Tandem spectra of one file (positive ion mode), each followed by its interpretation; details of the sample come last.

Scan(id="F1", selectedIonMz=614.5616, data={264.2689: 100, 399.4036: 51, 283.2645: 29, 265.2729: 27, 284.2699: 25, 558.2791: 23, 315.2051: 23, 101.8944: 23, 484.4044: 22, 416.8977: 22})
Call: Tentative composition C37H74NO5+. What was isolated is the M+2 isotope of that ion. tR 61.3 min.

Scan(id="F2", selectedIonMz=922.7691, charge="1+", data={277.2160: (100, "C18H29O2+"), 95.0852: (90, "C7H11+"), 313.2736: (64, "C19H37O3+"), 109.1009: (61, "C8H13+"), 121.1011: (53, "C9H13+"), 575.5026: (44, "C37H67O4+"), 295.2264: (42, "C18H31O3+"), 593.5140: (39, "C37H69O5+"), 93.0694: (39, "C7H9+"), 147.1166: (37, "C11H15+")})
Call: Tentative composition C55H104NO9+. tR 61.3 min.

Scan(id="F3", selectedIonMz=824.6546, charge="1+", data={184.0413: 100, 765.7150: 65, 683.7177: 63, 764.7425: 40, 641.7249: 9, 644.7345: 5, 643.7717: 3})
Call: The ion is C48H91NO7P+. A better scan would help confirm this. Much of the strong signal is not assigned to this ion. tR 61.4 min.

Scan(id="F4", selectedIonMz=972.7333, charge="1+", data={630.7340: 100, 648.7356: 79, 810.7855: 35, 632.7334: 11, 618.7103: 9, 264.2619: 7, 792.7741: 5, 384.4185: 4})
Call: The ion is C54H102NO13+. A better scan would help confirm this. tR 61.5 min.

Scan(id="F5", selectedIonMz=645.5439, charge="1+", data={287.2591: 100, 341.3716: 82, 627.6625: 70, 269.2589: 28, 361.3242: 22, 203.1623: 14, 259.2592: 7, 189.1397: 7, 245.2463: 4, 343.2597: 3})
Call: Tentative composition C41H73O5+. A better scan would help confirm this. Much of the strong signal is not assigned to this ion. tR 61.7 min.

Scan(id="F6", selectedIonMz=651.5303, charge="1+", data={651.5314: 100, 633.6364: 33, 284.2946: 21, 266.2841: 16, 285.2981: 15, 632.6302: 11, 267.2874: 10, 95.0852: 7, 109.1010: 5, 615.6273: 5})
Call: Tentative composition C41H72NaO4+. This ion alone may not settle the call. tR 61.9 min.

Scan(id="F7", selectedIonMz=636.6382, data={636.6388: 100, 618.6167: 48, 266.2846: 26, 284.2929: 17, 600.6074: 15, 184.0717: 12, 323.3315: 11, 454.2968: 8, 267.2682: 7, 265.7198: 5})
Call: Tentative composition C40H82N3O2+. This ion alone may not settle the call. tR 62.0 min.

Scan(id="F8", selectedIonMz=806.6027, charge="1+", data={420.3121: (100, "C25H42NO4+"), 448.3643: 35, 387.2737: 33, 762.6019: 27, 788.6576: 17, 446.3654: 13, 763.5947: 10, 665.6180: 8, 359.2370: (7, "C26H31O+"), 607.6179: (6, "C44H79+")})
Call: Tentative composition C47H85NO7P+. Class: Glycerophospholipids. A better scan would help confirm this. Confidence 0.73. tR 62.2 min.

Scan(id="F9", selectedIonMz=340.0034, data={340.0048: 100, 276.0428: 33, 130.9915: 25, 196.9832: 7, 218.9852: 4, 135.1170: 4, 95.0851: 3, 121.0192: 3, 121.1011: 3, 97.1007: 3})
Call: Fragments with one fitting formula: 135.1170 C10H15+, 121.1011 C9H13+, 97.1007 C7H13+, 95.0851 C7H11+. tR 62.2 min.

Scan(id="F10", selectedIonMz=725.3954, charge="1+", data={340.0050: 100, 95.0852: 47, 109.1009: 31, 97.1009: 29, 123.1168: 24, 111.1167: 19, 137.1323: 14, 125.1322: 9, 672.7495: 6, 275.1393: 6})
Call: Fragments with one fitting formula: 137.1323 C10H17+, 125.1322 C9H17+, 123.1168 C9H15+, 111.1167 C8H15+, 109.1009 C8H13+, 97.1009 C7H13+, 95.0852 C7H11+. tR 62.3 min.

Scan(id="F11", selectedIonMz=505.3996, data={109.1009: (100, "C8H13+"), 95.0850: (80, "C7H11+"), 137.1322: (55, "C10H17+"), 111.1164: (51, "C8H15+"), 123.1161: (49, "C9H15+"), 151.1468: 42, 455.4594: 42, 125.1325: (31, "C9H17+"), 97.1003: (31, "C7H13+"), 366.7823: 23})
Call: Tentative composition C30H53N2O4+. A better scan would help confirm this. Confidence 0.80. tR 62.4 min.

Scan(id="F12", selectedIonMz=820.6188, data={184.0732: (100, "C5H15NO4P+"), 761.5447: (19, "C45H78O7P+ (loss of C3H9N)"), 361.2733: (14, "C23H37O3+"), 185.0770: 10, 186.0776: 8, 387.2889: (7, "C25H39O3+"), 460.3546: (5, "C25H51NO4P+"), 146.9816: 5, 637.5524: 3})
Call: C48H87NO7P+; most likely C48H86NO7P as [M+H]+. No structure assigned. Class: Glycerophospholipids. Confidence 0.84. tR 62.5 min.

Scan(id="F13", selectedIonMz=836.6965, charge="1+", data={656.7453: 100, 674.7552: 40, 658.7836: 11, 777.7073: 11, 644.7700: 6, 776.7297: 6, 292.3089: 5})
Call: The ion is C50H94NO8+. A better scan would help confirm this. Much of the strong signal is not assigned to this ion. tR 62.6 min.

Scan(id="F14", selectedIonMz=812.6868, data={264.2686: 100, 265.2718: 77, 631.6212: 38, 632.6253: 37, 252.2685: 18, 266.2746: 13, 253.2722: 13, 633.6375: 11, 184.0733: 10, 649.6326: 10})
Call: A weak lead: HexCer 42:2;O2, C48H91NO8, [M+H]+. What was isolated is the M+2 isotope of that ion. Confidence 0.60. tR 62.6 min.

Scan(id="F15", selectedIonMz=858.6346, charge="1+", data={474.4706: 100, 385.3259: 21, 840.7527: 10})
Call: The ion is C51H89NO7P+. A better scan would help confirm this. tR 62.9 min.

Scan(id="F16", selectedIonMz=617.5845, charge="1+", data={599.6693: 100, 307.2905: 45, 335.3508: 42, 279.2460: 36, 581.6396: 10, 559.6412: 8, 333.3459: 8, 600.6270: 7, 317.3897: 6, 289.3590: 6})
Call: Tentative composition C41H77O3+. A better scan would help confirm this. Much of the strong signal is not assigned to this ion. tR 63.1 min.

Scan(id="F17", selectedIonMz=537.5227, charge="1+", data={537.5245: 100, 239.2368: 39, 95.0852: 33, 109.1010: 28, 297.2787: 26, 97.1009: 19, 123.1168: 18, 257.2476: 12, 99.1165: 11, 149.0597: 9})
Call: Ranked ion formulas (unconfirmed): C35H69O3+ (91% of fragment height). Top candidate: [M+H]+ of C35H68O3. Under C35H69O3+: fragment formulas: 297.2787 C19H37O2+, 257.2476 C16H33O2+, 239.2368 C16H31O+, 123.1168 C9H15+, 109.1010 C8H13+, 99.1165 C7H15+, 97.1009 C7H13+, 95.0852 C7H11+. tR 63.2 min.

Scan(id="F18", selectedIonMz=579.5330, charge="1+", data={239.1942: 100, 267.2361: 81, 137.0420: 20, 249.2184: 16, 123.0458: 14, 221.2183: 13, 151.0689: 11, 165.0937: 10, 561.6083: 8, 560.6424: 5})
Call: Tentative composition C37H71O4+. A better scan would help confirm this. tR 63.2 min.

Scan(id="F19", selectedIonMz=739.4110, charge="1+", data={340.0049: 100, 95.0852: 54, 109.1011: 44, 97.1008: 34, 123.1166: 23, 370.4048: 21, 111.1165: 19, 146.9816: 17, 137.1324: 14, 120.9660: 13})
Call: Fragments with one fitting formula: 137.1324 C10H17+, 123.1166 C9H15+, 111.1165 C8H15+, 109.1011 C8H13+, 97.1008 C7H13+, 95.0852 C7H11+. tR 63.3 min.

Scan(id="F20", selectedIonMz=834.6328, charge="1+", data={474.4206: 100, 361.3104: (15, "C24H41O2+"), 816.6938: 10, 693.6818: 6})
Call: The ion is C49H89NO7P+. Class: Glycerophospholipids. A better scan would help confirm this. Confidence 0.91. tR 63.3 min.

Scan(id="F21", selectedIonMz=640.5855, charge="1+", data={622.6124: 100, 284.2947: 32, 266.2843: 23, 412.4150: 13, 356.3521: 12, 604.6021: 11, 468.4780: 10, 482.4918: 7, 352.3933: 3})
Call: The ion is C39H78NO5+. Much of the strong signal is not assigned to this ion. tR 63.3 min.

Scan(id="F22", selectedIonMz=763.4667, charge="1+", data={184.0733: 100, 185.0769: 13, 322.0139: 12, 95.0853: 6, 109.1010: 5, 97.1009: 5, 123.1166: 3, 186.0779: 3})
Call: Fragments with one fitting formula: 109.1010 C8H13+, 95.0853 C7H11+. tR 63.3 min.

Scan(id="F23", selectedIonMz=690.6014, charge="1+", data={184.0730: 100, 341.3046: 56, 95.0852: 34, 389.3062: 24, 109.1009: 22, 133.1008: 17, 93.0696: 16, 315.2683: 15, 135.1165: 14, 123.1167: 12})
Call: Fragments with one fitting formula: 135.1165 C10H15+, 133.1008 C10H13+, 123.1167 C9H15+, 109.1009 C8H13+, 95.0852 C7H11+, 93.0696 C7H9+. tR 63.3 min.

Scan(id="F24", selectedIonMz=603.5312, data={603.5321: (100, "C37H72NaO4+ precursor"), 95.0853: (1, "C7H11+"), 109.1010: (1, "C8H13+"), 97.1006: (1, "C7H13+"), 123.1166: (1, "C9H15+"), 135.1173: (1, "C10H15+")})
Call: C37H72NaO4+; most likely C37H72O4 as [M+Na]+. No structure assigned. Class: Glycerolipids. Confidence 0.74. tR 63.4 min.

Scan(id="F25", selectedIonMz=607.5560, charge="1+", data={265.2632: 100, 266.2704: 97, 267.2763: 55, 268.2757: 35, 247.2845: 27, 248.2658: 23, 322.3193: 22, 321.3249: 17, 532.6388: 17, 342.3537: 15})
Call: Tentative composition C39H73O4+. What was isolated is the M+2 isotope of that ion. tR 63.6 min.

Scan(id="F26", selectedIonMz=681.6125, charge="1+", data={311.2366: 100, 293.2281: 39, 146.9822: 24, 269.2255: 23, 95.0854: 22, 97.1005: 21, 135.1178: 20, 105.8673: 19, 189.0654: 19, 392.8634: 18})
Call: Tentative composition C41H81N2O5+. tR 63.6 min.

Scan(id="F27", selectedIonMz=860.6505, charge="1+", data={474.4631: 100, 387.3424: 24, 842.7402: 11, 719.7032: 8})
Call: The ion is C51H91NO7P+. A better scan would help confirm this. tR 63.6 min.

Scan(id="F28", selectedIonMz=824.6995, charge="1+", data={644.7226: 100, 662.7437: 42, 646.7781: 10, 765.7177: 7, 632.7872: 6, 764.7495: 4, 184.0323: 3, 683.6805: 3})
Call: Tentative composition C49H94NO8+. A better scan would help confirm this. tR 63.6 min.

Scan(id="F29", selectedIonMz=810.6367, data={337.2737: (100, "C21H37O3+"), 184.0733: (34, "C5H15NO4P+"), 419.3519: (20, "C27H47O3+"), 751.5614: (20, "C44H80O7P+ (loss of C3H9N)"), 474.3705: (20, "C26H53NO4P+"), 264.2685: (19, "C18H34N+"), 339.2889: (17, "C21H39O3+"), 627.5270: 17, 669.6180: (17, "C45H81O3+"), 146.9817: 16})
Call: Tentative composition C47H89NO7P+. Confidence 0.59. tR 63.7 min.

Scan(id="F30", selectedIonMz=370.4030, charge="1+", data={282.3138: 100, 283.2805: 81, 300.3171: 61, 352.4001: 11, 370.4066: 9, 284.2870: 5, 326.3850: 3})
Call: The ion is C24H52NO+. A better scan would help confirm this. Much of the strong signal is not assigned to this ion. tR 63.8 min.

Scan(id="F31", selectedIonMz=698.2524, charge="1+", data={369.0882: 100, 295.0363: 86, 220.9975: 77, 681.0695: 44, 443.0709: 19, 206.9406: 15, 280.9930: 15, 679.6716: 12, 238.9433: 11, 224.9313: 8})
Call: Likely siloxane background ion. A better scan would help confirm this. Confidence 0.93. tR 63.8 min.

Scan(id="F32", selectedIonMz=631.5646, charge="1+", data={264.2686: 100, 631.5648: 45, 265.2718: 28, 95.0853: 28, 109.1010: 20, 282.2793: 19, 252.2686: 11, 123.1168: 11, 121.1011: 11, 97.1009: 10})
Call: Fragments with one fitting formula: 123.1168 C9H15+, 121.1011 C9H13+, 109.1010 C8H13+, 97.1009 C7H13+, 95.0853 C7H11+. tR 63.9 min.

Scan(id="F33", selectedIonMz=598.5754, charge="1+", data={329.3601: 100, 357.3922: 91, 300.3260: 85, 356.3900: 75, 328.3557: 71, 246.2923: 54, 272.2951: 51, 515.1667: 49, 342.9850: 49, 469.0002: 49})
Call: Tentative composition C37H76NO4+. tR 63.9 min.

Scan(id="F34", selectedIonMz=632.6323, charge="1+", data={266.2845: (100, "C18H36N+"), 615.6273: 62, 267.2875: 51, 614.6231: (23, "C42H80NO+ (loss of H2O)"), 284.2949: (17, "C18H38NO+"), 285.2984: 8, 632.6340: (8, "C42H82NO2+ precursor"), 366.3731: (5, "C24H48NO+"), 367.3766: 4, 97.1010: 4})
Call: C42H82NO2+; most likely C42H81NO2 as [M+H]+. No structure assigned. Confidence 0.72. tR 64.0 min.
Chance of each structure for C42H81NO2 [M+H]+: N-[(E,2S,3R)-3-hydroxyoctadec-4-en-2-yl]tetracos-15-enamide, CCCCCCCCC=CCCCCCCCCCCCCCC(=O)NC(C)C(O)C=CCCCCCCCCCCCCC, p=0.12; none of these, p=0.88

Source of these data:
Organism or sample type: Homo sapiens
Instrument: LTQ Orbitrap Velos
Study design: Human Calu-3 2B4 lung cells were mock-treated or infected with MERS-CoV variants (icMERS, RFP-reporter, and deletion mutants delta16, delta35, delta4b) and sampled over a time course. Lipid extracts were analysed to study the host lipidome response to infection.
Run details: time: 0 hours; material: Calu-3 2B4 cells; method: lipidomics, positive mode; treatment: mock infection
Title: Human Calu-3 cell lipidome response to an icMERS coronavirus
